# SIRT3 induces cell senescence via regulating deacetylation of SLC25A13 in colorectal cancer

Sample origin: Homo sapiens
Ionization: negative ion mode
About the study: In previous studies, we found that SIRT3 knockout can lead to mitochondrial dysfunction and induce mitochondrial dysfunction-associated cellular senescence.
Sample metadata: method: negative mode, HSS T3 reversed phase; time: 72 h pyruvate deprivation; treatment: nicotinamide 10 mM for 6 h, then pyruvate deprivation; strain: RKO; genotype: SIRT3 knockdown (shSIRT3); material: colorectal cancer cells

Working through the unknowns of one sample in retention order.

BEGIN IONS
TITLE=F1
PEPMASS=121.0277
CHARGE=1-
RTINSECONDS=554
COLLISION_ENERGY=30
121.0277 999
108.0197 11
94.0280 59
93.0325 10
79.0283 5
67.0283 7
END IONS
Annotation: Precursor loses CO to 93.0325.

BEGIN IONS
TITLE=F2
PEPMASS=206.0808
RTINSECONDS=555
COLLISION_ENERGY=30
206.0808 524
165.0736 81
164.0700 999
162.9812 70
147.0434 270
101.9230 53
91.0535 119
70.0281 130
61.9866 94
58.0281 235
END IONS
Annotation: Composition C11H12NO3-; not identified further. A better scan would help confirm this.
Peak assignments: 147.0434: C9H7O2- (loss of C2H5NO) | 164.0700: C9H10NO2- (loss of C2H2O) | 206.0808: precursor

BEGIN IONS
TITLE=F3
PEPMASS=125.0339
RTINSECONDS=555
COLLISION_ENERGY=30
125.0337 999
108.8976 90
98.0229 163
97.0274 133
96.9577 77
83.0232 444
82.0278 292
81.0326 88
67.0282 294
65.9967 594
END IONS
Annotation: Precursor loses HCN to 98.0229, C2H2O to 83.0232, HNCO to 82.0278.

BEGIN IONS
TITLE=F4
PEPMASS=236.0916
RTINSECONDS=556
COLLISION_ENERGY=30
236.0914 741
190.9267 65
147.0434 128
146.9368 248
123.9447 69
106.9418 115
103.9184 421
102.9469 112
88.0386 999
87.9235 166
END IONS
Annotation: Ion formula probably C12H14NO4-. Some main peaks are unassigned, so the spectrum may be mixed. The spectrum may be mixed.

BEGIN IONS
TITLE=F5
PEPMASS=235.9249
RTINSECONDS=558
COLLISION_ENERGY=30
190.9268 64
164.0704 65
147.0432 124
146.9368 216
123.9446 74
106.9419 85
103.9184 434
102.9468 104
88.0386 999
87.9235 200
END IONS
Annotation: Reads as inorganic or metal-containing ion. A better scan would help confirm this.

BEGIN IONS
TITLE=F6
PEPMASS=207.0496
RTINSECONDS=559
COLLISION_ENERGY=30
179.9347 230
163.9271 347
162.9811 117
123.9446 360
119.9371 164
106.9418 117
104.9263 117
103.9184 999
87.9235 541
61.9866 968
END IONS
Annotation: Reads as inorganic or metal-containing ion.

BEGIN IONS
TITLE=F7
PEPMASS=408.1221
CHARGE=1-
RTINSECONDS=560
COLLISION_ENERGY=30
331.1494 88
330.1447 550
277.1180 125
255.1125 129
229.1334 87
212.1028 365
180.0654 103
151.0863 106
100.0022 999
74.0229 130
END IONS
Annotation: Likely formula C18H23N3O6S ([M-H]-, ion C18H22N3O6S-).
Peak assignments: 151.0863: C8H11N2O- | 180.0654: C9H10NO3- | 212.1028: C9H14N3O3- | 229.1334: C14H17N2O- | 255.1125: C15H15N2O2- | 277.1180: C14H17N2O4- | 330.1447: C17H20N3O4- (loss of CH2O2S)
Structure candidates for C18H23N3O6S [M-H]-, most likely first: CC1(C)SC(C(NC(=O)Cc2ccccc2)C(=O)NCC(=O)O)NC1C(=O)O (in silico) (0.11) | CC1(C)SC(C(NC(=O)Cc2ccccc2)C(=O)O)NC1C(=O)NCC(=O)O (in silico) (0.09) | none of these (0.80)

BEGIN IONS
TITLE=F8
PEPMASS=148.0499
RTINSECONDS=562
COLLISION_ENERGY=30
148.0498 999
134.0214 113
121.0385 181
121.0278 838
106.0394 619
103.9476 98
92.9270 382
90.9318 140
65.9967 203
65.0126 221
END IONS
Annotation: Precursor loses HCN to 121.0385, C2H2O to 106.0394.

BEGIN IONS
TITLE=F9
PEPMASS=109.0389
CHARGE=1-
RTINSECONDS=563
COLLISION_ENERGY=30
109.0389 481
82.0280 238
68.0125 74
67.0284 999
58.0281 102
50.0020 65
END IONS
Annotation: Precursor loses HCN to 82.0280, C2H2O to 67.0284.

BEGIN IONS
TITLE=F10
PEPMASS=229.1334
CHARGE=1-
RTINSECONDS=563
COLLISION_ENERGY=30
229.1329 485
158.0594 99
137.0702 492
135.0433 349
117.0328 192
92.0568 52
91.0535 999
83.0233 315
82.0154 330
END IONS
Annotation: Composition C14H17N2O-; not identified further. A better scan would help confirm this. Some main peaks are unassigned, so the spectrum may be mixed.

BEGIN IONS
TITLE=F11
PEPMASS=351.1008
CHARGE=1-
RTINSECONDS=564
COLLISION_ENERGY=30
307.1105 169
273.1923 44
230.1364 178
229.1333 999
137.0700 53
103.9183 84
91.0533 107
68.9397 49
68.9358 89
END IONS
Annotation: [M-H]- of C16H20N2O5S; best candidate, uncertain: Benzylpenicilloic acid, CC1(C)SC(C(NC(=O)Cc2ccccc2)C(=O)O)NC1C(=O)O. Likely class: Carboxylic acids and derivatives.
Peak assignments: 229.1333: C14H17N2O- | 307.1105: C15H19N2O3S- (loss of CO2)
Structure candidates for C16H20N2O5S [M-H]-, most likely first: Benzylpenicilloic acid, CC1(C)SC(C(NC(=O)Cc2ccccc2)C(=O)O)NC1C(=O)O (0.68) | CC1(C)C(C(=O)O)N2C(=O)C(NC(=O)Cc3ccccc3)C2[SH]1O (0.08) | none of these (0.24)

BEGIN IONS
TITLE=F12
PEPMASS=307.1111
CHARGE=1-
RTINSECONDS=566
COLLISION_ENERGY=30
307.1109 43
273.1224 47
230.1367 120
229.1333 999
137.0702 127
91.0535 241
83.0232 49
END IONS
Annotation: [M-H]- of C15H20N2O3S, probably benzylpenilloic acid, CC1(C)SC(CNC(=O)Cc2ccccc2)NC1C(=O)O. A better scan would help confirm this.
Peak assignments: 229.1333: C14H17N2O- (loss of CH2O2S) | 273.1224: C15H17N2O3- (loss of H2S) | 307.1109: precursor
Structure candidates for C15H20N2O3S [M-H]-, most likely first: benzylpenilloic acid, CC1(C)SC(CNC(=O)Cc2ccccc2)NC1C(=O)O (0.73) | none of these (0.27)

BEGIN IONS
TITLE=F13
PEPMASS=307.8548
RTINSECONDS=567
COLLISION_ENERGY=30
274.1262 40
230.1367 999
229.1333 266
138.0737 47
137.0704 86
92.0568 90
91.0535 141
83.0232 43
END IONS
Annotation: Reads as inorganic or metal-containing ion. A better scan would help confirm this. The spectrum may be mixed.

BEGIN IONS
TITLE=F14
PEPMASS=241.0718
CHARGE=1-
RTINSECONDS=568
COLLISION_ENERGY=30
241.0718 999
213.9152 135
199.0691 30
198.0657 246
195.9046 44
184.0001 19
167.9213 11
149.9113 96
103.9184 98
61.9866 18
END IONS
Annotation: [M-H]- of C12H10N4O2; best candidate, uncertain: lumichrome, Cc1cc2nc3[nH]c(=O)[nH]c(=O)c3nc2cc1C.

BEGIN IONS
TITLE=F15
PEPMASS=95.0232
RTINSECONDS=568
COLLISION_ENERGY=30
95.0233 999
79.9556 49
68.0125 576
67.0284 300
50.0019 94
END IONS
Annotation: Precursor loses HCN to 68.0125, CO to 67.0284, CH3NO to 50.0019.
